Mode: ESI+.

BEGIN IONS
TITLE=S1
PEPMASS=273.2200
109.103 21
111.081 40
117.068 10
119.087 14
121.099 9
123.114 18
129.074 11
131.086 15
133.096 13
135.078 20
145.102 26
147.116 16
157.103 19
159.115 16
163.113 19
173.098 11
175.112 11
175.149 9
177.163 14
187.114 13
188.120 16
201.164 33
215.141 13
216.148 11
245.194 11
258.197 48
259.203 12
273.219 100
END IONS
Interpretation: Ion formula probably C19H29O+. It comes off at 660 s.
Fragment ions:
m/z 109.103 C8H13+
m/z 111.081 C7H11O+
m/z 119.087 C9H11+
m/z 121.099 C9H13+
m/z 131.086 C10H11+
m/z 145.102 C11H13+
m/z 147.116 C11H15+
m/z 157.103 C12H13+
m/z 159.115 C12H15+
m/z 163.113 C11H15O+
m/z 173.098 C12H13O+
m/z 175.112 C12H15O+ (C7H14 lost)
m/z 175.149 C13H19+ (C6H10O lost)
m/z 177.163 C13H21+ (C6H8O lost)
m/z 187.114 C13H15O+ (C6H14 lost)
m/z 201.164 C15H21+ (C4H8O lost)
m/z 215.141 C15H19O+ (C4H10 lost)
m/z 273.219 C19H29O+ precursor

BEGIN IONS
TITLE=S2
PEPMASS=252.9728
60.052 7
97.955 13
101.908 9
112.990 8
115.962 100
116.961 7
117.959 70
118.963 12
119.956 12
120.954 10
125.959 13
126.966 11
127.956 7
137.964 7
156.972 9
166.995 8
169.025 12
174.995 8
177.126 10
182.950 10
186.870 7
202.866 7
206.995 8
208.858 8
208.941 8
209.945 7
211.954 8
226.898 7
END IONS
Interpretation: Likely inorganic or metal-containing ion. A better scan would help confirm this. It comes off at 484 s.

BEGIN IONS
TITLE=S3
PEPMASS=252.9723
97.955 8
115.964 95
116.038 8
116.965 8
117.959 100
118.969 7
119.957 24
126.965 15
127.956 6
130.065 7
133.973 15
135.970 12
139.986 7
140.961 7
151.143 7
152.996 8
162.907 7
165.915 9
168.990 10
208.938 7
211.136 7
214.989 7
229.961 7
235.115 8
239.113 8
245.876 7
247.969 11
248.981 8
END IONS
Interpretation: Likely inorganic or metal-containing ion. A better scan would help confirm this. It comes off at 722 s.

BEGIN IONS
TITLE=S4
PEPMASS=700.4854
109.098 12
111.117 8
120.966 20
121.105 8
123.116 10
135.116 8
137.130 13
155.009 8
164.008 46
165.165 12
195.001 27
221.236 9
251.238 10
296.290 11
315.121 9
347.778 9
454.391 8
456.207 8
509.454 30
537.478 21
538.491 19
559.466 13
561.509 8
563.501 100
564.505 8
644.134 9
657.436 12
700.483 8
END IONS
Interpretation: Precursor loses C2H8NO4P to 559.466. Small ions: 165.165 C12H21+, 111.117 C8H15+. Formula: undetermined. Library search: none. It comes off at 385 s.

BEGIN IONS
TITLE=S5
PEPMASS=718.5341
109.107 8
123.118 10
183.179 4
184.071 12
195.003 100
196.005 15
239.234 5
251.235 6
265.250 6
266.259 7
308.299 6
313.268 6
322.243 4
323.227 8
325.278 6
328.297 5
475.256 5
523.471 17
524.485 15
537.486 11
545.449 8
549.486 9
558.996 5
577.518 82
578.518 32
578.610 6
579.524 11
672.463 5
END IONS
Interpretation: Ion formula probably C39H77NO8P+. Likely class: Glycerophospholipids. It comes off at 637 s.
Fragment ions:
m/z 123.118 C9H15+
m/z 239.234 C16H31O+
m/z 251.235 C17H31O+
m/z 523.471 C33H63O4+
m/z 524.485 C36H62NO+
m/z 577.518 C37H69O4+

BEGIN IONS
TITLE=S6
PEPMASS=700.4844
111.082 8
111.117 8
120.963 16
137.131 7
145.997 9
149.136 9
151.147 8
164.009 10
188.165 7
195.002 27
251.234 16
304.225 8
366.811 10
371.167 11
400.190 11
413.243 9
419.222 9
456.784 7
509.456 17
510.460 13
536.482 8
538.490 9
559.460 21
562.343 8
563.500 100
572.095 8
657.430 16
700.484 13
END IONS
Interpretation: Small ions: 111.117 C8H15+. Formula: undetermined. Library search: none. It comes off at 383 s.

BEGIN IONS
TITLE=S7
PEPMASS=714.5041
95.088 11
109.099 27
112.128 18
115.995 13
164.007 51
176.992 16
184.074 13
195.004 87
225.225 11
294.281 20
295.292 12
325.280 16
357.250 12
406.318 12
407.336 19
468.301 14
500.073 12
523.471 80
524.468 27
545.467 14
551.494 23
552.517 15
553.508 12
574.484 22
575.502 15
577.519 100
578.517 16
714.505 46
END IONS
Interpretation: Ion formula probably C37H74NNaO8P+. This ion alone may not settle the call. It comes off at 674 s.
Fragment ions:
m/z 115.995 CH3NNaO4+
m/z 164.007 C2H8NNaO4P+
m/z 176.992 C3H7NaO5P+
m/z 294.281 C19H36NO+
m/z 357.250 C18H39NaO3P+
m/z 545.467 C32H66O4P+
m/z 575.502 C35H68NaO4+
m/z 577.519 C35H70NaO4+
m/z 714.505 C37H74NNaO8P+ precursor

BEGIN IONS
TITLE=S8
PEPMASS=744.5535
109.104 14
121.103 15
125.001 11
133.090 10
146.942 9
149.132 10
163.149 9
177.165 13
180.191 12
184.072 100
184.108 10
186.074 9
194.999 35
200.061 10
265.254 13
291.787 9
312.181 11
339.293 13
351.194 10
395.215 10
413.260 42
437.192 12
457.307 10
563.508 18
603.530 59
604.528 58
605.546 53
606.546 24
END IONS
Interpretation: Ion formula probably C41H79NO8P+. Likely class: Glycerophospholipids. It comes off at 421 s.
Fragment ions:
m/z 125.001 C2H6O4P+
m/z 149.132 C11H17+
m/z 163.149 C12H19+
m/z 177.165 C13H21+
m/z 184.072 C5H15NO4P+
m/z 184.108 C6H19NO3P+
m/z 265.254 C18H33O+
m/z 312.181 C16H26NO5+
m/z 457.307 C25H46O5P+
m/z 563.508 C36H67O4+
m/z 606.546 C38H72NO4+

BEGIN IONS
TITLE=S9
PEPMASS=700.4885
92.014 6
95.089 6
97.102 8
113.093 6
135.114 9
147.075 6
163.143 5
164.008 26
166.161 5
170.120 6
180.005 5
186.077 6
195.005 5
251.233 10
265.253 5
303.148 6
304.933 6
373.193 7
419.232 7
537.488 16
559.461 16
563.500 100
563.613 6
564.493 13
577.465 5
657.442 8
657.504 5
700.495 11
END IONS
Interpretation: Ion formula probably C36H72NNaO8P+. It comes off at 435 s.
Fragment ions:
m/z 97.102 C7H13+
m/z 164.008 C2H8NNaO4P+
m/z 166.161 C11H20N+
m/z 186.077 C8H12NO4+
m/z 251.233 C15H32NaO+
m/z 563.500 C34H68NaO4+
m/z 657.442 C34H67NaO8P+ (C2H5N lost)
m/z 700.495 C36H72NNaO8P+ precursor

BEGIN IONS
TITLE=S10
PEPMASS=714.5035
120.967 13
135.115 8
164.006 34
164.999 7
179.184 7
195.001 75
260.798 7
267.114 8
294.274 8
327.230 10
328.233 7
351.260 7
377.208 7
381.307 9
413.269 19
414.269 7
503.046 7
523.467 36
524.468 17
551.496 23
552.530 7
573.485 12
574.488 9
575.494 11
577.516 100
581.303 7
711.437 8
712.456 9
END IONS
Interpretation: Tentatively the lipid PE 32:0 (C37H74NO8P, [M+Na]+). It comes off at 666 s.
Fragment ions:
m/z 120.967 C2H2O4P+
m/z 294.274 C17H37NNaO+
m/z 413.269 C19H42O7P+
m/z 573.485 C35H66NaO4+
m/z 577.516 C35H70NaO4+

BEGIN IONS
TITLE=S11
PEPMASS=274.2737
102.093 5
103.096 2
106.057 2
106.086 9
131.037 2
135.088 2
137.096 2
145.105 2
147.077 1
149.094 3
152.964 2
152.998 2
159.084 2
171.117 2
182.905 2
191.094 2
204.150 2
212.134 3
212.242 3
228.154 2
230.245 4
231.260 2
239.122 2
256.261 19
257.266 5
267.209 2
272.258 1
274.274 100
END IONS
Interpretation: Ion formula probably C16H36NO2+. It comes off at 841 s.
Fragment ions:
m/z 102.093 C5H12NO+
m/z 106.086 C4H12NO2+
m/z 230.245 C14H32NO+ (C2H4O lost)
m/z 256.261 C16H34NO+ (H2O lost)
m/z 274.274 C16H36NO2+ precursor
Structure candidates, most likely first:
0.09 Palmitic acid, CCCCCCCCCCCCCCCC(=O)O as [M+NH4]+
0.06 Lauryldiethanolamine, CCCCCCCCCCCCN(CCO)CCO as [M+H]+
0.85 other

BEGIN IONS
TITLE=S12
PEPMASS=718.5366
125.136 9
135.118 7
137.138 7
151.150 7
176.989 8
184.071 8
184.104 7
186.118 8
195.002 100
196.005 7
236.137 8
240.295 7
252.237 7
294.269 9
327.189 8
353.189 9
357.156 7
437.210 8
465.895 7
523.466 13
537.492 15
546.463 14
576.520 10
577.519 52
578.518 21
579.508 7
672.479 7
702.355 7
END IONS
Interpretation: Ion formula probably C39H77NO8P+. Likely class: Glycerophospholipids. It comes off at 620 s.
Fragment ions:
m/z 135.118 C10H15+
m/z 151.150 C11H19+
m/z 537.492 C34H65O4+
m/z 546.463 C31H65NO4P+
m/z 577.519 C37H69O4+
m/z 578.518 C36H68NO4+
m/z 579.508 C33H72O5P+

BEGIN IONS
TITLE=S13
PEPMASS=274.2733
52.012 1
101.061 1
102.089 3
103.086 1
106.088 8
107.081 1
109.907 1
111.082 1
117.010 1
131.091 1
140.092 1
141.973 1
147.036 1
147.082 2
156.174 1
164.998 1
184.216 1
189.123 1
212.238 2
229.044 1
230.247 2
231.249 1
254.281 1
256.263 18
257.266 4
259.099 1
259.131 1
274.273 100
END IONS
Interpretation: Ion formula probably C16H36NO2+. It comes off at 601 s.
Fragment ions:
m/z 101.061 C5H9O2+
m/z 106.088 C4H12NO2+
m/z 111.082 C7H11O+
m/z 156.174 C10H22N+
m/z 212.238 C14H30N+ (C2H6O2 lost)
m/z 230.247 C14H32NO+ (C2H4O lost)
m/z 256.263 C16H34NO+ (H2O lost)
m/z 274.273 C16H36NO2+ precursor
Structure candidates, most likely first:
0.24 Palmitic acid, CCCCCCCCCCCCCCCC(=O)O as [M+NH4]+
0.04 Lauryldiethanolamine, CCCCCCCCCCCCN(CCO)CCO as [M+H]+
0.72 other

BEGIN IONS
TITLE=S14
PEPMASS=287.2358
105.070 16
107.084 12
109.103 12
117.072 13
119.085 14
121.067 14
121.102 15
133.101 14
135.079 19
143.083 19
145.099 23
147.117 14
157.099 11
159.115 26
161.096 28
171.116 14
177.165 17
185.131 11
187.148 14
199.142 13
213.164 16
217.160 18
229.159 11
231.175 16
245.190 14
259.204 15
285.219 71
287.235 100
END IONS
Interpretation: The ion is C20H31O+. It comes off at 654 s.
Fragment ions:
m/z 105.070 C8H9+
m/z 107.084 C8H11+
m/z 109.103 C8H13+
m/z 119.085 C9H11+
m/z 121.102 C9H13+
m/z 133.101 C10H13+
m/z 135.079 C9H11O+
m/z 145.099 C11H13+
m/z 147.117 C11H15+
m/z 159.115 C12H15+
m/z 161.096 C11H13O+
m/z 171.116 C13H15+
m/z 177.165 C13H21+
m/z 185.131 C14H17+
m/z 187.148 C14H19+
m/z 213.164 C16H21+ (C4H10O lost)
m/z 217.160 C15H21O+ (C5H10 lost)
m/z 229.159 C16H21O+ (C4H10 lost)
m/z 231.175 C16H23O+ (C4H8 lost)
m/z 245.190 C17H25O+ (C3H6 lost)
m/z 259.204 C18H27O+ (C2H4 lost)
m/z 287.235 C20H31O+ precursor

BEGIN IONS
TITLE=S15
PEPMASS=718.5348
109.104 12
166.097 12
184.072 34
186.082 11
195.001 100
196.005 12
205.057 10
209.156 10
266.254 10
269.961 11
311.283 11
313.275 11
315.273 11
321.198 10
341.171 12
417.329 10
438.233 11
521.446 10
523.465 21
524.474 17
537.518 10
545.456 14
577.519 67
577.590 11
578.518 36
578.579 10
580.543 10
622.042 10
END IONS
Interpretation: Ion formula probably C39H77NO8P+. Likely class: Glycerophospholipids. It comes off at 619 s.
Fragment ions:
m/z 184.072 C5H15NO4P+
m/z 209.156 C13H21O2+
m/z 313.275 C19H37O3+
m/z 577.519 C37H69O4+
m/z 578.518 C36H68NO4+

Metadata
Instrument: maXis
Sample: run type: blank
Title: Cave Bacteria Metabolic Profiling
